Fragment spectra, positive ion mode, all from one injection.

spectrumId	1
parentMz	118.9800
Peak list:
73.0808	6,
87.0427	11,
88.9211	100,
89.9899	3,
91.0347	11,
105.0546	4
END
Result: Reads as inorganic or metal-containing ion. A better scan would help confirm this. RT 11.0 min.

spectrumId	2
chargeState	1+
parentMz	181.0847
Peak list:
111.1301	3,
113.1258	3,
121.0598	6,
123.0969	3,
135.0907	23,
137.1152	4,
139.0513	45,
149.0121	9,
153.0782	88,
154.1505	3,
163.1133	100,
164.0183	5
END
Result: Best ion formula, uncertain: C10H13O3+. A better scan would help confirm this. Much of the strong signal is not assigned to this ion. RT 11.2 min.

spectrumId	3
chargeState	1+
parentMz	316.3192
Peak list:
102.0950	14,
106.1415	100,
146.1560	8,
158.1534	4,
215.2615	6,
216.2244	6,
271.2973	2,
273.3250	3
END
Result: Best ion formula, uncertain: C19H42NO2+. A better scan would help confirm this. Much of the strong signal is not assigned to this ion. RT 11.4 min.

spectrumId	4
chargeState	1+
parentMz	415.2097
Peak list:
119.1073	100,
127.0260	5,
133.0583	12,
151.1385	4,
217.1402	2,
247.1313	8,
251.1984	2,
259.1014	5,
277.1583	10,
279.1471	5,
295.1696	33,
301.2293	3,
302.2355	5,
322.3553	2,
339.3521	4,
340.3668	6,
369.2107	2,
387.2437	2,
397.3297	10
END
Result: Best ion formula, uncertain: C24H31O6+. A better scan would help confirm this. RT 11.4 min.
Fragment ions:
m/z 119.1073 C6H15O2+
m/z 247.1313 C15H19O3+
m/z 277.1583 C20H21O+
m/z 295.1696 C20H23O2+

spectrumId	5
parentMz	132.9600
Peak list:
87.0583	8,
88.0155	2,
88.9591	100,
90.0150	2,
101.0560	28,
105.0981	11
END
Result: Reads as inorganic or metal-containing ion. A better scan would help confirm this. RT 11.5 min.

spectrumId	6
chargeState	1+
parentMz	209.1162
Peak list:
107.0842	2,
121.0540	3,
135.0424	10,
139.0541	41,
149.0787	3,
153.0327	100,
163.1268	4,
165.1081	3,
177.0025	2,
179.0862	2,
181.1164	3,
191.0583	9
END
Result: Best ion formula, uncertain: C12H17O3+. A better scan would help confirm this. Much of the strong signal is not assigned to this ion. RT 11.6 min.

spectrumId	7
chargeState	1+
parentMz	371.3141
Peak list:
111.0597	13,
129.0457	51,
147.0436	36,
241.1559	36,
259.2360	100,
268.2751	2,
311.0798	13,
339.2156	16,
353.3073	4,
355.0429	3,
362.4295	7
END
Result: Best ion formula, uncertain: C22H43O4+. A better scan would help confirm this. Much of the strong signal is not assigned to this ion. RT 11.8 min.

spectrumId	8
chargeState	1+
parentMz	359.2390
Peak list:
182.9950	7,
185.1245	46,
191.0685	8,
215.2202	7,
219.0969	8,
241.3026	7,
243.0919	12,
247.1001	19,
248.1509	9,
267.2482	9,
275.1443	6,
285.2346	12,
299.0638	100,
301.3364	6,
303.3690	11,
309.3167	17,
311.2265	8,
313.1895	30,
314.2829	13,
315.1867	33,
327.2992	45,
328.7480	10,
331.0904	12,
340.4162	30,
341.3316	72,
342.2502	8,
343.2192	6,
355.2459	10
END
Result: Reads as siloxane background ion. A better scan would help confirm this. RT 11.8 min.

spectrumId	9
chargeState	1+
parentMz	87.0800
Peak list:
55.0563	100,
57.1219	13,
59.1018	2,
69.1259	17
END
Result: Ion formula C5H11O+; adduct and structure open. A better scan would help confirm this. Much of the strong signal is not assigned to this ion. RT 12.0 min.

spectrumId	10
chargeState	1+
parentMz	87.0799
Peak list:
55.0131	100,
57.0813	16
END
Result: Best ion formula, uncertain: C5H11O+. A better scan would help confirm this. Much of the strong signal is not assigned to this ion. RT 12.0 min.

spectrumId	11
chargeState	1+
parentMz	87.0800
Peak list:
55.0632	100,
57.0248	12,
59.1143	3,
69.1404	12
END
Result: Best ion formula, uncertain: C5H11O+. A better scan would help confirm this. Much of the strong signal is not assigned to this ion. RT 12.1 min.

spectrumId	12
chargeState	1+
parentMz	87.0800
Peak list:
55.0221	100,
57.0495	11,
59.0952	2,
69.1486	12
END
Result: Best ion formula, uncertain: C5H11O+. A better scan would help confirm this. Much of the strong signal is not assigned to this ion. RT 12.1 min.

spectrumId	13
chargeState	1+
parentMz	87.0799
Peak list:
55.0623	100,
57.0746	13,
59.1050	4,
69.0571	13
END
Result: Best ion formula, uncertain: C5H11O+. A better scan would help confirm this. Much of the strong signal is not assigned to this ion. RT 12.1 min.

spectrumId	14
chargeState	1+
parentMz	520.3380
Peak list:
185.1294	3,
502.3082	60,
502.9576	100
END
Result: Best ion formula, uncertain: C26H51NO7P+. A better scan would help confirm this. Much of the strong signal is not assigned to this ion. RT 12.2 min.

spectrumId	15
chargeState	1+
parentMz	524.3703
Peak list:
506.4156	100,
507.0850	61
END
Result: Best ion formula, uncertain: C26H55NO7P+. A better scan would help confirm this. Much of the strong signal is not assigned to this ion. RT 12.8 min.

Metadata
Sample origin: Homo sapiens
Acquired on: LTQ Orbitrap Velos (Thermo Scientific)
Preparation in this study: Plasma extraction, reverse phase LC-MS on LTQ Orbitrap Velos, positive electrospray ionization, two analytical batches with pooled QC injections.
Material: maternal plasma
Dataset: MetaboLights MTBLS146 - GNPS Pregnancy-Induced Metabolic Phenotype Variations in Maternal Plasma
Keywords: Homo sapiens
